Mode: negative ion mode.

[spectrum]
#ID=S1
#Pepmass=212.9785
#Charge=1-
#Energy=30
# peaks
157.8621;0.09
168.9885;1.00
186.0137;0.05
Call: [M-H]- of C4HF7O2, probably PFBA, O=C(O)C(F)(F)C(F)(F)C(F)(F)F. Estimated probability 0.71. Retention 5.1 min.
Fragment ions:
  168.9885 C3F7- loss of CO2
Chance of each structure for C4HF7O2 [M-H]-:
  PFBA, O=C(O)C(F)(F)C(F)(F)C(F)(F)F, p=0.71
  other, p=0.29

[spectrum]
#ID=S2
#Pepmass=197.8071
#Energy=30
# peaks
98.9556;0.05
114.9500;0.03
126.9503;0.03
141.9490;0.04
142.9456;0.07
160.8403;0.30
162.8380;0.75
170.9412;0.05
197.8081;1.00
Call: Reads as inorganic or metal-containing ion. Estimated probability 0.80. Retention 3.9 min.

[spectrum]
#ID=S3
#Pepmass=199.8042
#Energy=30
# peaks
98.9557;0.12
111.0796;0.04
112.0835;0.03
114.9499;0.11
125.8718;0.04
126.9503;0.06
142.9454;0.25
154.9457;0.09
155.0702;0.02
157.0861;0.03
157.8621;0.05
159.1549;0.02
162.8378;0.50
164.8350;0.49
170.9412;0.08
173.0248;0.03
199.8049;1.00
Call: Reads as inorganic or metal-containing ion. Estimated probability 0.80. Retention 4.8 min.

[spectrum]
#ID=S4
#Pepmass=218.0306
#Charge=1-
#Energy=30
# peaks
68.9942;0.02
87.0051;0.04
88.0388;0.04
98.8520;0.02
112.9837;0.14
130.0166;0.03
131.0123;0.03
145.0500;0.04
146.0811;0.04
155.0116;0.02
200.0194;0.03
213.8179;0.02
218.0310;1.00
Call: Neutral losses: H2O to 200.0194. Retention 5.1 min.

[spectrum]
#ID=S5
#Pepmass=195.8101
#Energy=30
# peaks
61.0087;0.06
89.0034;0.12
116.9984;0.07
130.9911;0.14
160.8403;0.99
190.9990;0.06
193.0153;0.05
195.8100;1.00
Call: Reads as inorganic or metal-containing ion. Estimated probability 0.80. The spectrum may be mixed. Retention 4.8 min.

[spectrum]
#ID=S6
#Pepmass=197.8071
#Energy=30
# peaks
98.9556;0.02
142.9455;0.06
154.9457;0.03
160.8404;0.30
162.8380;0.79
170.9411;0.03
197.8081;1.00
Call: Reads as inorganic or metal-containing ion. Estimated probability 0.80. Retention 4.4 min.

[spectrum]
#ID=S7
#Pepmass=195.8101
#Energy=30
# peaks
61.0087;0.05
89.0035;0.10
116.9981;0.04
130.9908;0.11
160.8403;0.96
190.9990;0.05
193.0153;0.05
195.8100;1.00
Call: Reads as inorganic or metal-containing ion. Estimated probability 0.80. The spectrum may be mixed. Retention 4.2 min.

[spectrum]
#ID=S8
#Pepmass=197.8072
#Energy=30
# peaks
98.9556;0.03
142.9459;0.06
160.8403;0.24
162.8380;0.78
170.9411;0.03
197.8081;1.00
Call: Reads as inorganic or metal-containing ion. Estimated probability 0.80. Retention 4.9 min.

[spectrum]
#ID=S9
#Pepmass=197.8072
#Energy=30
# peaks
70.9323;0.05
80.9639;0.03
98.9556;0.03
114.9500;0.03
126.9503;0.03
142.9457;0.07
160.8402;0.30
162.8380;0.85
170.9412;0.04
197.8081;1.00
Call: Reads as inorganic or metal-containing ion. Estimated probability 0.80. Retention 5.1 min.

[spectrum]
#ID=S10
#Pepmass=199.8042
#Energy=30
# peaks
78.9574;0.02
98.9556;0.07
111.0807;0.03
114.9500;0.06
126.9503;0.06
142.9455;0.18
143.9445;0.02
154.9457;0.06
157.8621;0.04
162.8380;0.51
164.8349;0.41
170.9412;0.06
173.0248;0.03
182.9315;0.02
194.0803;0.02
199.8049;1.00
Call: Reads as inorganic or metal-containing ion. Estimated probability 0.80. Retention 4.4 min.

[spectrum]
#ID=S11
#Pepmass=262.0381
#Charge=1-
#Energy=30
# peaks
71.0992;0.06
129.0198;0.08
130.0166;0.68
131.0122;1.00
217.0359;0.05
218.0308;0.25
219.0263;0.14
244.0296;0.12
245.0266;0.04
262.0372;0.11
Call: Reads as metal adduct ion. Estimated probability 0.60. Retention 4.9 min.

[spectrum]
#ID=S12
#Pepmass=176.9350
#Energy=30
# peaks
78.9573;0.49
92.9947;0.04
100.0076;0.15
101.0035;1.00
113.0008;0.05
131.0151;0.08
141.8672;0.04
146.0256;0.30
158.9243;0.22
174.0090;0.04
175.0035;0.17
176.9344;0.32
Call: Neutral losses: H2O to 158.9243, H3PO4 to 78.9573. Retention 4.1 min.

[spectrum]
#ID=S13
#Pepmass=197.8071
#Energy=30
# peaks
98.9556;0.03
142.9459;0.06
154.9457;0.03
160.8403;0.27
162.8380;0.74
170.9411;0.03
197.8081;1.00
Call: Reads as inorganic or metal-containing ion. Estimated probability 0.80. Retention 4.7 min.

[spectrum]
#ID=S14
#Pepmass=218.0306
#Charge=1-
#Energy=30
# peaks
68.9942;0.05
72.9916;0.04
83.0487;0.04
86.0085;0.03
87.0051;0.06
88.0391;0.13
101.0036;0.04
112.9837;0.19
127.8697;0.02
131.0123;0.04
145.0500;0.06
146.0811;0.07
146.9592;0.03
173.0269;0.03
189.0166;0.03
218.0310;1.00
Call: Not annotated. Retention 4.9 min.

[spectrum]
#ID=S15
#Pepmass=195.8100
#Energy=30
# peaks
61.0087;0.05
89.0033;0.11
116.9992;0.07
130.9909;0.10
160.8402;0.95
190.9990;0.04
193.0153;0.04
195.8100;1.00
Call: Reads as inorganic or metal-containing ion. Estimated probability 0.80. The spectrum may be mixed. Retention 4.6 min.

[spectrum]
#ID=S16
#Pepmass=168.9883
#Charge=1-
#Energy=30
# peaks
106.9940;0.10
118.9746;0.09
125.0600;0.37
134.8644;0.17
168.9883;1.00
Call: Reads as inorganic or metal-containing ion. A better scan would help confirm this. Estimated probability 0.78. Retention 5.1 min.

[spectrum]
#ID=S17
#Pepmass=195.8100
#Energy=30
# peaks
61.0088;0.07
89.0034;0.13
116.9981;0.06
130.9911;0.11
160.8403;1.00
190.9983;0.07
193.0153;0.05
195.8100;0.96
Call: Reads as inorganic or metal-containing ion. Estimated probability 0.80. The spectrum may be mixed. Retention 3.9 min.

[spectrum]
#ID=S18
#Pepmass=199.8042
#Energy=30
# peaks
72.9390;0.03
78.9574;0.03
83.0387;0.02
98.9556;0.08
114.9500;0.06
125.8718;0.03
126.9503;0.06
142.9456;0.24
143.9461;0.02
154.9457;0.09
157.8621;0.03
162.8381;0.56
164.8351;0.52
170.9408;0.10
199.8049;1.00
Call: Reads as inorganic or metal-containing ion. Estimated probability 0.80. Retention 4.1 min.

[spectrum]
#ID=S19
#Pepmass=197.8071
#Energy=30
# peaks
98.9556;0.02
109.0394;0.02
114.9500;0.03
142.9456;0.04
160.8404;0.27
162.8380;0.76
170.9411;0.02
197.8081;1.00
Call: Reads as inorganic or metal-containing ion. Estimated probability 0.80. Retention 4.2 min.

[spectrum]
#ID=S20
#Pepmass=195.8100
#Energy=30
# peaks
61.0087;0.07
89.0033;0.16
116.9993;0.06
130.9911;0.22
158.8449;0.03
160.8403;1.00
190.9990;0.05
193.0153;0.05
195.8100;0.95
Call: Reads as inorganic or metal-containing ion. Estimated probability 0.80. The spectrum may be mixed. Retention 5.1 min.

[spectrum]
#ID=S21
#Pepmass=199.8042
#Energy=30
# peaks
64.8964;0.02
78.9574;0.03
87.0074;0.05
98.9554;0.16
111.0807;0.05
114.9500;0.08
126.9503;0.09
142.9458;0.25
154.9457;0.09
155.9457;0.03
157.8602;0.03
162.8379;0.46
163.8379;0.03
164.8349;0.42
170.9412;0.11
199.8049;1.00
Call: Reads as inorganic or metal-containing ion. Estimated probability 0.80. Retention 5.1 min.

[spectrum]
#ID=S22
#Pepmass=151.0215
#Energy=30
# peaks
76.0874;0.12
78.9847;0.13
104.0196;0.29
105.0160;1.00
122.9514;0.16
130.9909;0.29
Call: Neutral losses: CH2O2 to 105.0160. Retention 4.8 min.

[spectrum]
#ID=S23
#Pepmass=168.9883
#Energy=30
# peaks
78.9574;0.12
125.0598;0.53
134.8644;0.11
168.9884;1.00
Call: Reads as inorganic or metal-containing ion. A better scan would help confirm this. Estimated probability 0.78. Retention 4.9 min.

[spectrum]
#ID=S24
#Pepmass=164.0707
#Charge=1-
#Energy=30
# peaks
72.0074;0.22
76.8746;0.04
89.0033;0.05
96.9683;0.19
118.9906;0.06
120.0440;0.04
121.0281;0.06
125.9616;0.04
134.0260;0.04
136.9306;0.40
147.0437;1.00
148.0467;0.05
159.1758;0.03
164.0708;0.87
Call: Likely formula C9H11NO2 ([M-H]-, ion C9H10NO2-). Estimated probability 0.89. Retention 3.9 min.
Fragment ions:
  164.0708 precursor
  147.0437 C9H7O2- loss of NH3
  121.0281 C7H5O2- loss of C2H5N
Chance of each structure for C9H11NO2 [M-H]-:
  Phenylalanine, NC(Cc1ccccc1)C(=O)O, p=0.27
  other, p=0.73

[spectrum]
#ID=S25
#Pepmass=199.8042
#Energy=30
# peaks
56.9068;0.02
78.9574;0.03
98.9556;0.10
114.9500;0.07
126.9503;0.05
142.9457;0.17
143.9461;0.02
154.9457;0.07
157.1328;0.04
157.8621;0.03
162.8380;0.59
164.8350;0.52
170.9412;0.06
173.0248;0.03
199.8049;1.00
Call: Reads as inorganic or metal-containing ion. Estimated probability 0.80. Retention 3.9 min.

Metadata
Organism or sample type: Homo sapiens
Acquired on: Agilent 6545 QTOF
Extract: 80% methanol
Material: breast cancer cells
Genotype: KDM2B knockdown (shKDM2B)
Strain: MDA-MB-231
This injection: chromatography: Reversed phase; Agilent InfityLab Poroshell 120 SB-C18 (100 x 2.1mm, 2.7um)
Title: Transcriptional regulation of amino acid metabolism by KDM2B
